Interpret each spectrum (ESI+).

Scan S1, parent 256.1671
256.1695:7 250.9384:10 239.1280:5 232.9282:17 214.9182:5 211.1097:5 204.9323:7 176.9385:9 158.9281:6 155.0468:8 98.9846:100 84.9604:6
Ranked ion formulas (unconfirmed): C10H27NO4P+ 0.10. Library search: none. Observed at 5.2 min.

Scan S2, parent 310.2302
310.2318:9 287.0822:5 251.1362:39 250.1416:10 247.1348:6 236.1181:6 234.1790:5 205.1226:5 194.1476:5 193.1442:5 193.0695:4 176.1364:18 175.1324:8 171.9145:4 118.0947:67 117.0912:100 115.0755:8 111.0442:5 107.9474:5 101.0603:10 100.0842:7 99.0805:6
Ion formula C15H33O6+; adduct and structure open. What was isolated is the M+1 isotope of that ion. Observed at 5.5 min.

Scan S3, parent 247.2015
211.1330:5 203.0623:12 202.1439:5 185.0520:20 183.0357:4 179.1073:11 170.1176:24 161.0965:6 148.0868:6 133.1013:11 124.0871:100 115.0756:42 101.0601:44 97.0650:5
By mass alone: 115.0756 C6H11O2+, 101.0601 C5H9O2+. No confident formula. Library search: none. Observed at 5.6 min.

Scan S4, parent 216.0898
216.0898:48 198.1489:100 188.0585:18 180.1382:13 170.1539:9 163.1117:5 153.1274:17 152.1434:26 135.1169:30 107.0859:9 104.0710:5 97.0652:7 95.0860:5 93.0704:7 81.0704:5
Mass differences fit C2H4 to 188.0585. By mass alone: 153.1274 C10H17O+, 107.0859 C8H11+, 97.0652 C6H9O+, 93.0704 C7H9+. No confident formula. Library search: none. Observed at 5.8 min.

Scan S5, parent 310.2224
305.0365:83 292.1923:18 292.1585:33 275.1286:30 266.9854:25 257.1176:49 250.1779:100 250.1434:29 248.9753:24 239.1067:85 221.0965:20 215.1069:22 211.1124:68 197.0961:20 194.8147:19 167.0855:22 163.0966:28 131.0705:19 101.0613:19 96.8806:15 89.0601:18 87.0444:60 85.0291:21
By mass alone: 163.0966 C7H15O4+, 89.0601 C4H9O2+, 87.0444 C4H7O2+. No confident formula. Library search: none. Observed at 5.9 min.

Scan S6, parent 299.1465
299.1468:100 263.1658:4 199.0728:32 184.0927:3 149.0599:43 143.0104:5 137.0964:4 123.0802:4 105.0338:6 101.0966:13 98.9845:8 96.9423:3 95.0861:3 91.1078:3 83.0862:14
By mass alone: 137.0964 C9H13O+, 123.0802 C8H11O+, 101.0966 C6H13O+, 95.0861 C7H11+, 83.0862 C6H11+. Ranked ion formulas (unconfirmed): C13H24NaO6+ 0.27. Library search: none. Observed at 6.2 min.

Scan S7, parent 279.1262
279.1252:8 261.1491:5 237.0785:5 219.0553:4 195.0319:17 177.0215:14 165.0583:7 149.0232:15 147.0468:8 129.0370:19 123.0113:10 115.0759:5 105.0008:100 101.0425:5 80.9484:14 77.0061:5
Ranked ion formulas (unconfirmed): C12H23O5S+ 0.35. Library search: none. Observed at 6.6 min.

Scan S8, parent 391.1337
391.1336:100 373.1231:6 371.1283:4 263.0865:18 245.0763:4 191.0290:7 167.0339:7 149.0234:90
Ranked ion formulas (unconfirmed): C24H20FO4+ 0.37. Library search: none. Observed at 6.6 min.

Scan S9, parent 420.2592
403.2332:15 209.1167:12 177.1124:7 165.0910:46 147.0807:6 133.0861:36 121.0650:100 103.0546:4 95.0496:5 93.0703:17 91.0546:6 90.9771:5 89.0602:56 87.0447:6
Likely OCCOCCOCCOCCOCCOCCOCCOc1ccccc1 (C20H34O8, [M+NH4]+). Class: Phenol ethers. Confidence 0.78. Observed at 6.7 min.
Peaks:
  403.2332: C20H35O8+
  209.1167: C12H17O3+ (piece *CCOCCOCCOc1ccccc1)
  177.1124: C8H17O4+ (piece *CCOCCOCCOCCO)
  165.0910: C10H13O2+ (piece *CCOCCOc1ccccc1)
  147.0807: C10H11O+
  133.0861: C6H13O3+ (piece *CCOCCOCCO)
  121.0650: C8H9O+ (piece *CCOc1ccccc1)
  103.0546: C8H7+
  95.0496: C6H7O+ (piece *Oc1ccccc1)
  93.0703: C7H9+
  91.0546: C7H7+
  89.0602: C4H9O2+ (piece *CCOCCO)
  87.0447: C4H7O2+
Structure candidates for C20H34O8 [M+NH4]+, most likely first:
  OCCOCCOCCOCCOCCOCCOCCOc1ccccc1: 0.78
  none of these: 0.22

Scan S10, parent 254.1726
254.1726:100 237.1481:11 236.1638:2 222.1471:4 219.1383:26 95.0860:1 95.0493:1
Mass differences fit CH4O to 222.1471. No confident formula. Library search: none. Observed at 6.8 min.

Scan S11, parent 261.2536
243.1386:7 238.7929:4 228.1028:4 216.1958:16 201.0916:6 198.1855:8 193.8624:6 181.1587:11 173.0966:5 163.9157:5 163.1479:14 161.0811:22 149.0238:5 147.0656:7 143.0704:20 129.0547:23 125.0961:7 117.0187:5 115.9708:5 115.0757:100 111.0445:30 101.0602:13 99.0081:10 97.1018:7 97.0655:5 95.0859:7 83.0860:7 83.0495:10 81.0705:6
Best ion formula, uncertain: C14H33N2O2+. This ion alone may not settle the call. Confidence 0.59. Observed at 6.8 min.
Peaks:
  216.1958: C12H26NO2+
  198.1855: C12H24NO+
  125.0961: C8H13O+
  115.0757: C6H11O2+
  101.0602: C5H9O2+
  97.1018: C7H13+
  97.0655: C6H9O+
  95.0859: C7H11+
  83.0860: C6H11+
  83.0495: C5H7O+
  81.0705: C6H9+

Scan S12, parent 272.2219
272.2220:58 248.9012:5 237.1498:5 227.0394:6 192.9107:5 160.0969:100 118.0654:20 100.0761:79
Ion C15H30NO3+, likely [M+H]+ of C15H29NO3; structure open. This scan alone may not settle the call. Confidence 0.89. Observed at 7.2 min.
Peaks:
  272.2220: C15H30NO3+ (precursor)
  160.0969: C7H14NO3+
  118.0654: C8H8N+
  100.0761: C5H10NO+

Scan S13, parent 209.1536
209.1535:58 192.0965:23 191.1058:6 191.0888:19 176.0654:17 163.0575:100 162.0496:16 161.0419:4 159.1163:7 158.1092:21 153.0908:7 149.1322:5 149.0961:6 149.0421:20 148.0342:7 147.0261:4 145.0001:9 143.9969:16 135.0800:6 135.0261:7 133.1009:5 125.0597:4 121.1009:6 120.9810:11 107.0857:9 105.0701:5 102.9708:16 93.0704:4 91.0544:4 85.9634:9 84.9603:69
Ion C13H21O2+, likely [M+H]+ of C13H20O2; structure open. Observed at 7.2 min.

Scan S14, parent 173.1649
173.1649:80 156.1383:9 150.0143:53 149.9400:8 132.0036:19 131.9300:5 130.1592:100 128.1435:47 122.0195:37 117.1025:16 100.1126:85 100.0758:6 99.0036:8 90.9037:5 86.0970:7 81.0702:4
Ion C9H21N2O+, likely [M+H]+ of C9H20N2O; structure open. Confidence 0.77. Observed at 7.2 min.
Peaks:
  173.1649: C9H21N2O+ (precursor)
  156.1383: C9H18NO+
  130.1592: C8H20N+
  128.1435: C8H18N+
  117.1025: C5H13N2O+
  100.1126: C6H14N+
  100.0758: C5H10NO+
  86.0970: C5H12N+
  81.0702: C6H9+
Structure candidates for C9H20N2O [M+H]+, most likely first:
  1,1-dibutylurea, CCCCN(CCCC)C(N)=O: 0.26
  none of these: 0.74

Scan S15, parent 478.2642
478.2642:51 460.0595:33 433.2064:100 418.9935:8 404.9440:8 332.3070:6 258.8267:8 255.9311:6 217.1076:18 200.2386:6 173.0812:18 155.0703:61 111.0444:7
Mass differences fit C2H7N to 433.2064. By mass alone: 173.0812 C8H13O4+, 155.0703 C8H11O3+, 111.0444 C6H7O2+. No confident formula. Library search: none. Observed at 7.5 min.

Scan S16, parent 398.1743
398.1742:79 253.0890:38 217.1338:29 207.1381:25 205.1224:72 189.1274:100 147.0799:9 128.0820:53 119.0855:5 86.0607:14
Ion C18H28N3O5S+, likely [M+H]+ of C18H27N3O5S; structure open. Confidence 0.90. Observed at 7.7 min.
Peaks:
  398.1742: C18H28N3O5S+ (precursor)
  253.0890: C13H17O3S+
  217.1338: C13H17N2O+
  207.1381: C13H19O2+
  205.1224: C13H17O2+
  189.1274: C13H17O+
  147.0799: C10H11O+
  128.0820: C5H10N3O+
  119.0855: C9H11+
  86.0607: C4H8NO+

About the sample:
Instrument: Q Exactive
Study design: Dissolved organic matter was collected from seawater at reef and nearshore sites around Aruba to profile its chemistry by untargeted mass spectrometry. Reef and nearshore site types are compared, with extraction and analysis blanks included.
Run type: blank
Method: C18 reverse phase, Q Exactive
Title: DOM samples from Aruba 2019
MassIVE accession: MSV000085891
